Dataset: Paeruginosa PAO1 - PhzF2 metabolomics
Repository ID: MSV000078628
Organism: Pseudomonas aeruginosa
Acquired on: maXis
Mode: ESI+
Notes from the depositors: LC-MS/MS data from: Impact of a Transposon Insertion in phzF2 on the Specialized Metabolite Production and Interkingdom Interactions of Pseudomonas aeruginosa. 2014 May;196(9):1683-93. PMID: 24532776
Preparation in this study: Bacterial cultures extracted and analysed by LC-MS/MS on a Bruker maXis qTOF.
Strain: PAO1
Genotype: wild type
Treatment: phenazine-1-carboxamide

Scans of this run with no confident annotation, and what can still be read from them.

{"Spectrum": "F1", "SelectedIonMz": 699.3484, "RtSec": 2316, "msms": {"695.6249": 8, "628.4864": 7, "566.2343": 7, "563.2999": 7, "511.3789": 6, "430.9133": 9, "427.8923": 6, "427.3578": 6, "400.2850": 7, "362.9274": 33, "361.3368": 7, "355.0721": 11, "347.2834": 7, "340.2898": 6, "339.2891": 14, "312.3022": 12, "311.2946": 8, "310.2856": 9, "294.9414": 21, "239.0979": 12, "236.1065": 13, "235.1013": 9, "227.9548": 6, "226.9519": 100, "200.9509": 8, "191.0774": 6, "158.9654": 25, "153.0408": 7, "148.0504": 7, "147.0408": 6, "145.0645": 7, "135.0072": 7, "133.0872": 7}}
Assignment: Reads as siloxane background ion. A better scan would help confirm this. Estimated probability 0.92.

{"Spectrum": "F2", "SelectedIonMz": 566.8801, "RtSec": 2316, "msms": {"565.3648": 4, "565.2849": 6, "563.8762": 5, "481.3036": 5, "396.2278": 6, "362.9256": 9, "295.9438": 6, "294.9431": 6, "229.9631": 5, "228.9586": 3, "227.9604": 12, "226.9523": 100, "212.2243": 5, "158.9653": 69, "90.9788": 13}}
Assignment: Reads as inorganic or metal-containing ion. Estimated probability 0.80.

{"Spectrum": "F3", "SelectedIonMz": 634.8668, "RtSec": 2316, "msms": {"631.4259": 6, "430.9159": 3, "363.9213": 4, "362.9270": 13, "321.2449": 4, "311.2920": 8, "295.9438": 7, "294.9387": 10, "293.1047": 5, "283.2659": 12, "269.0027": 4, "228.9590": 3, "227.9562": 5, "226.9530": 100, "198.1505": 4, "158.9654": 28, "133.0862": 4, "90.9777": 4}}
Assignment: Reads as inorganic or metal-containing ion. Estimated probability 0.80.
